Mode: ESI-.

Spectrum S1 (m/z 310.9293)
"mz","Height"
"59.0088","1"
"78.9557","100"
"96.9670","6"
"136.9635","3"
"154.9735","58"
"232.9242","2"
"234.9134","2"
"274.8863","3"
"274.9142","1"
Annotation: Likely inorganic or metal-containing ion. (p = 0.80).

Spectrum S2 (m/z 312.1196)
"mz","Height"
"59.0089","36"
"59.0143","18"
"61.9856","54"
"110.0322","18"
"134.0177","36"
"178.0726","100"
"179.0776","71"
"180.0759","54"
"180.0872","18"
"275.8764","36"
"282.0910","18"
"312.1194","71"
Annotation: Mass differences fit C5H8O4 to 180.0759. By mass alone: 59.0143 C2H3O2-.

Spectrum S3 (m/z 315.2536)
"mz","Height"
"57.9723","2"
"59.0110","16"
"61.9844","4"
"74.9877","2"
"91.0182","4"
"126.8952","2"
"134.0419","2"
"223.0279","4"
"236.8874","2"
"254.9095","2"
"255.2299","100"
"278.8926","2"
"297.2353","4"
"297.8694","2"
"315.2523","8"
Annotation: Mass differences fit C2H4O2 to 255.2299. Ranked ion formulas (unconfirmed): C18H35O4- (score 0.32, explains 36%).

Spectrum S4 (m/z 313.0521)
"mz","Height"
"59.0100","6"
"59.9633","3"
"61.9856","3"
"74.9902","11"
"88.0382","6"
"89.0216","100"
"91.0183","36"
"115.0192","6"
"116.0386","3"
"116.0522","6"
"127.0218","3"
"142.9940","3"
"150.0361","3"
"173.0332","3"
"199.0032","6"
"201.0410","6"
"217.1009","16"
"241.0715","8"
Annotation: By mass alone: 88.0382 C3H6NO2-. Ranked ion formulas (unconfirmed): C12H14ClN4O2S- (score 0.09, explains 80%).

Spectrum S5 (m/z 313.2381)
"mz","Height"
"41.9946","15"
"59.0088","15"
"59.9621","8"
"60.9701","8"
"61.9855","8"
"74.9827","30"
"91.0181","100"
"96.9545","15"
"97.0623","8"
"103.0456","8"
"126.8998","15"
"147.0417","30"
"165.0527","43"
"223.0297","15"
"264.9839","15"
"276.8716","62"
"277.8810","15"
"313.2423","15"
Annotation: Ion formula probably C18H33O4-. Much of the strong signal is not assigned to this ion.

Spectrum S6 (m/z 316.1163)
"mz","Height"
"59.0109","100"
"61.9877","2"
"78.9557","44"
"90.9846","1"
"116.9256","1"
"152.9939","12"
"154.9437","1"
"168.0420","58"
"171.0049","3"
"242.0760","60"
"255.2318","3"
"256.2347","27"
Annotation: Ion formula probably C10H23NO8P-. The call may need more than this one scan. Much of the strong signal is not assigned to this ion.

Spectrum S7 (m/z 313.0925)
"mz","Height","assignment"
"72.9903","6",""
"74.9875","2",""
"91.0181","7",""
"103.0512","11",""
"119.0484","6","C8H7O- (C6H10O7 lost)"
"147.0433","79","C9H7O2- (C5H10O6 lost)"
"165.0545","100","C9H9O3- (C5H8O5 lost)"
"276.8762","1",""
Annotation: Ion formula probably C14H17O8-. (p = 0.76).

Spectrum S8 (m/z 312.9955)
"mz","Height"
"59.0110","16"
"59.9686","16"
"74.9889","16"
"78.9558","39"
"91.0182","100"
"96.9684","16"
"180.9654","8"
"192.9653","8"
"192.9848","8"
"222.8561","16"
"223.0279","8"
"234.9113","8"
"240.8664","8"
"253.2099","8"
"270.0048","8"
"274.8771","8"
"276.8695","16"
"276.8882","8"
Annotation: Ranked ion formulas (unconfirmed): C11H9N2O5S2- (score 0.17, explains 46%).

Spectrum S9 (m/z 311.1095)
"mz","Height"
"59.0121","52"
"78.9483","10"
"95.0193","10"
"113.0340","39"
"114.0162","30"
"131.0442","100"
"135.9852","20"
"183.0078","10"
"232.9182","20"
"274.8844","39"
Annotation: Mass differences fit C6H12O6 to 131.0442. By mass alone: 59.0121 C2H3O2-.

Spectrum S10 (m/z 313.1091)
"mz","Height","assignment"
"72.9903","6",""
"74.9875","2",""
"91.0181","7",""
"103.0512","11",""
"119.0484","6","C8H7O- (C10H10O4 lost)"
"147.0433","79","C9H7O2- (C9H10O3 lost)"
"165.0545","100","C9H9O3- (C9H8O2 lost)"
"276.8762","1",""
Annotation: [M-H]- of C18H18O5; best candidate, uncertain: 2-(1-carboxy-2-phenylethoxy)-3-phenylpropanoic acid, O=C(O)C(Cc1ccccc1)OC(Cc1ccccc1)C(=O)O. (p = 0.59).
Candidates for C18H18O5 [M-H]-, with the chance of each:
  2-(1-carboxy-2-phenylethoxy)-3-phenylpropanoic acid, O=C(O)C(Cc1ccccc1)OC(Cc1ccccc1)C(=O)O, p=0.59
  2-(2-hydroxy-3-phenylpropanoyl)oxy-3-phenylpropanoic acid, O=C(OC(Cc1ccccc1)C(=O)O)C(O)Cc1ccccc1 (in silico), p=0.04
  other, p=0.37

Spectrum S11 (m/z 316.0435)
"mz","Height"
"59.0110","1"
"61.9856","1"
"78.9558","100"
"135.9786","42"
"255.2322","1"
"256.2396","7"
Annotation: Mass differences fit C6H12O6 to 135.9786. Ranked ion formulas (unconfirmed): C11H14N3O4S2- (score 0.33, explains 77%).

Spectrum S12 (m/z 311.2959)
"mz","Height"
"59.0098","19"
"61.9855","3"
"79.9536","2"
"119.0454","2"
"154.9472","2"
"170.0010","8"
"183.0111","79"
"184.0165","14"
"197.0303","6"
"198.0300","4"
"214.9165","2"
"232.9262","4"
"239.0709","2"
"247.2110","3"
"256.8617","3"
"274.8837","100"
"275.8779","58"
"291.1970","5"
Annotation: Ion formula probably C20H39O2-. The call may need more than this one scan.

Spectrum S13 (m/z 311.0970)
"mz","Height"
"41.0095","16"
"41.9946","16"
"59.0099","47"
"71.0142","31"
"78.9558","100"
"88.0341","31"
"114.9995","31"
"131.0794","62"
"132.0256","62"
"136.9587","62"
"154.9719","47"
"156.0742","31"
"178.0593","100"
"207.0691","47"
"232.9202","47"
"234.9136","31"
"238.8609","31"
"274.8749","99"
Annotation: By mass alone: 71.0142 C3H3O2-.

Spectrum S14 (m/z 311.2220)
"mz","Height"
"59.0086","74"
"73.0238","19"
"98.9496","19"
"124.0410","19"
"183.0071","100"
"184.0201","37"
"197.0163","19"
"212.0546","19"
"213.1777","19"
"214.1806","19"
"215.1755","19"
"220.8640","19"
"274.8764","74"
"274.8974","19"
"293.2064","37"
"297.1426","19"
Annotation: Ion formula probably C18H31O4-.

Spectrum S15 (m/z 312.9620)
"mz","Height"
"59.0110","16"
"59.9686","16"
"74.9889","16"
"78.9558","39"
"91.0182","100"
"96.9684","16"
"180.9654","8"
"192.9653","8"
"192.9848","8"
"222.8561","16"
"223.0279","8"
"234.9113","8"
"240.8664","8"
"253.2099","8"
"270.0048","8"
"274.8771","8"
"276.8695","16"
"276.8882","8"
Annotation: Ranked ion formulas (unconfirmed): C10H6ClN4O2S2- (score 0.09, explains 52%).
